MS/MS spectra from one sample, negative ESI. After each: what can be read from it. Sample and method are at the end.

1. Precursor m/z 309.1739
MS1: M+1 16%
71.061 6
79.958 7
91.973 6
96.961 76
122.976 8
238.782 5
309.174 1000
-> [M-H]- of C14H30O5S; probably C12-ae1s (tentative), CCCCCCCCCCCCOCCOS(=O)(=O)O or a near isomer. Class: Organic sulfuric acids and derivatives. Confidence 0.80. Retention 134 s. Energy setting: 27.5.
Fragment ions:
  96.961 = HO4S-
  122.976 = C2H3O4S- (C12H26O lost)
  309.174 = precursor
Structure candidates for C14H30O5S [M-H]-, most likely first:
  80% C12-ae1s (tentative), CCCCCCCCCCCCOCCOS(=O)(=O)O
  20% not listed

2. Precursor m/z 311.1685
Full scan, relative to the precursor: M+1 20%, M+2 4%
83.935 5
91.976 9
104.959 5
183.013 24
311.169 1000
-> Tentatively C11-LAS, CCCCCCC(CCCC)c1ccc(S(=O)(=O)O)cc1 or a related isomer (C17H28O3S, [M-H]-). Class: Benzene and substituted derivatives. Confidence 0.69. Retention 129 s. Energy setting: 27.5.
Fragment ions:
  183.013 = C8H7O3S- (C9H20 lost)
  311.169 = precursor
Structure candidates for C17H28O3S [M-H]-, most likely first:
  40% C11-LAS, CCCCCCC(CCCC)c1ccc(S(=O)(=O)O)cc1
  8% 4-undecan-3-ylbenzenesulfonic acid, CCCCCCCCC(CC)c1ccc(S(=O)(=O)O)cc1
  3% 4-undecylbenzenesulfonic acid, CCCCCCCCCCCc1ccc(S(=O)(=O)O)cc1
  49% not listed

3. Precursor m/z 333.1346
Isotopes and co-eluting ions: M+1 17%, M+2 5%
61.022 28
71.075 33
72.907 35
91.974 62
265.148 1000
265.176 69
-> [M-H+HCOONa]- of C12H26O4S; probably Dodecyl sulfate, CCCCCCCCCCCCOS(=O)(=O)O or a near isomer. Class: Organic sulfuric acids and derivatives. Another ion of the same compound would help confirm this. Confidence 0.85. Retention 116 s. Energy setting: 27.5.
Fragment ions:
  265.148 = C12H25O4S- (CHNaO2 lost)

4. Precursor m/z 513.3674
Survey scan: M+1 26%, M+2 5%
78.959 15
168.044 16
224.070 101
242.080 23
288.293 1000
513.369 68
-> Ranked ion formulas (unconfirmed): C24H54N2O7P- 0.47. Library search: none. Retention 196 s. Energy setting: 27.5.

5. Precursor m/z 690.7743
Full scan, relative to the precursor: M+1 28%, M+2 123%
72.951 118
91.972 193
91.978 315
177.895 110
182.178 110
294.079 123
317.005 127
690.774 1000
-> Likely inorganic or metal-containing ion. Confidence 0.65. Retention 312 s. Energy setting: 27.5.

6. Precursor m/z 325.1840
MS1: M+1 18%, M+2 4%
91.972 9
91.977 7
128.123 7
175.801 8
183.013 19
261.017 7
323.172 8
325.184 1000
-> Ion formula probably C18H29O3S-. Retention 148 s. Energy setting: 27.5.

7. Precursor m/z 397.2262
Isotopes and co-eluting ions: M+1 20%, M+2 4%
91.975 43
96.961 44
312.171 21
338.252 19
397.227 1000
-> Ion formula probably C18H37O7S-. Confidence 0.51. Retention 146 s. Energy setting: 27.5.
Fragment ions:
  96.961 = HO4S-
  397.227 = precursor
Structure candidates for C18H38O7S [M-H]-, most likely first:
  28% 2-[2-(2-dodecoxyethoxy)ethoxy]ethyl hydrogen sulfate, CCCCCCCCCCCCOCCOCCOCCOS(=O)(=O)O
  72% not listed

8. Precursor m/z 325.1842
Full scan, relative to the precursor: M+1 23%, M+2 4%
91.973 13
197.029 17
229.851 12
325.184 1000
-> C18H29O3S-; most likely C18H30O3S as [M-H]-. No structure assigned. Confidence 0.79. Retention 127 s. Energy setting: 27.5.
Fragment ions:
  197.029 = C9H9O3S- (C9H20 lost)
  325.184 = precursor
Structure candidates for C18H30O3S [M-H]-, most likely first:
  30% 2-dodecylbenzenesulfonic acid, CCCCCCCCCCCCc1ccccc1S(=O)(=O)O
  70% not listed

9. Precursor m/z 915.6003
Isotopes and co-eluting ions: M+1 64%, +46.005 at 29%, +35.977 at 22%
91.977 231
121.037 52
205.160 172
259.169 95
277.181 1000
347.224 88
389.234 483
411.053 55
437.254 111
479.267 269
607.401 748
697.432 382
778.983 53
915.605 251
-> Tentatively CC(C)(C)c1cc(CCC(=O)OCC(CO)(COC(=O)CCc2cc(C(C)(C)C)c(O)c(C(C)(C)C)c2)COC(=O)CCc2cc(C(C)(C)C)c(O)c(C(C)(C)C)c2)cc(C(C)(C)C)c1O or a related isomer (C56H84O10, [M-H]-). Class: Benzene and substituted derivatives. Confidence 0.52. Retention 316 s. Energy setting: 27.5.
Fragment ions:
  205.160 = C14H21O-
  277.181 = C17H25O3-
  347.224 = C21H31O4-
  389.234 = C23H33O5-
  437.254 = C24H37O7-
  479.267 = C26H39O8-
  607.401 = C38H55O6-
  697.432 = C41H61O9-
  915.605 = precursor
Structure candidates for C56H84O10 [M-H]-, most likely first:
  43% CC(C)(C)c1cc(CCC(=O)OCC(CO)(COC(=O)CCc2cc(C(C)(C)C)c(O)c(C(C)(C)C)c2)COC(=O)CCc2cc(C(C)(C)C)c(O)c(C(C)(C)C)c2)cc(C(C)(C)C)c1O
  57% not listed

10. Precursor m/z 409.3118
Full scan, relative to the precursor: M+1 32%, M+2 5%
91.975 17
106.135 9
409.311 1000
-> Ion formula probably C28H41O2-. May be an in-source fragment. Retention 350 s. Energy setting: 27.5.

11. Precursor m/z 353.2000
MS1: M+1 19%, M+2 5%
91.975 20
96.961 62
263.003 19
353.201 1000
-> C16H33O6S-; most likely C14H30O4S as [M+CH3COO]-. No structure assigned. Another ion of the same compound would help confirm this. Confidence 0.75. Retention 139 s. Energy setting: 27.5.
Fragment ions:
  96.961 = HO4S-
  353.201 = precursor

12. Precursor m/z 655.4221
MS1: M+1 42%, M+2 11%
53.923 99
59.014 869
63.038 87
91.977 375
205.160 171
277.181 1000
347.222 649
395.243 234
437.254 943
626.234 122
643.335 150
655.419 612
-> Tentatively CC(C)(C)c1cc(CCC(=O)OCC(CO)(CO)COC(=O)CCc2cc(C(C)(C)C)c(O)c(C(C)(C)C)c2)cc(C(C)(C)C)c1O or a related isomer (C39H60O8, [M-H]-). Class: Benzene and substituted derivatives. Confidence 0.53. Retention 367 s. Energy setting: 27.5.
Fragment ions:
  59.014 = C2H3O2-
  205.160 = C14H21O-
  277.181 = C17H25O3-
  347.222 = C21H31O4-
  395.243 = C22H35O6-
  437.254 = C24H37O7-
  655.419 = precursor
Structure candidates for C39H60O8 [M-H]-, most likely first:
  42% CC(C)(C)c1cc(CCC(=O)OCC(CO)(CO)COC(=O)CCc2cc(C(C)(C)C)c(O)c(C(C)(C)C)c2)cc(C(C)(C)C)c1O
  58% not listed

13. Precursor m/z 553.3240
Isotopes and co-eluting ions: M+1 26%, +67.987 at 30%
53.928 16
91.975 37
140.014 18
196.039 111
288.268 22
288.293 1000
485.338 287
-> Ranked ion formulas (unconfirmed): C27H45N4O8- 0.12. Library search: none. Retention 202 s. Energy setting: 27.5.

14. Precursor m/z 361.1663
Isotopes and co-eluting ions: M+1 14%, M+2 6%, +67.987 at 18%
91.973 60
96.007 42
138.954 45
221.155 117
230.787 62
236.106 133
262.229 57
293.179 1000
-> Tentatively 11-methyltridecyl hydrogen sulfate, CCC(C)CCCCCCCCCCOS(=O)(=O)O or a related isomer (C14H30O4S, [M-H+HCOONa]-). Class: Organic sulfuric acids and derivatives. Another ion of the same compound would help confirm this. Confidence 0.51. Retention 152 s. Energy setting: 27.5.
Fragment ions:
  221.155 = C14H21O2- (CH9NaO4S lost)
  293.179 = C14H29O4S- (CHNaO2 lost)

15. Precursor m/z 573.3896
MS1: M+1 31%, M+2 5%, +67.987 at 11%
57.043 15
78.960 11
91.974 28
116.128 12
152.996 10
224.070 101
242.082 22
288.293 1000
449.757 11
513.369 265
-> Losses from the precursor: C2H4O2 to 513.369. Ranked ion formulas (unconfirmed): C33H53N2O6- 0.29. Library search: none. Retention 209 s. Energy setting: 27.5.

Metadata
Mass spectrometer: Thermo Q Exactive Orbitrap
Run type: blank
Dataset: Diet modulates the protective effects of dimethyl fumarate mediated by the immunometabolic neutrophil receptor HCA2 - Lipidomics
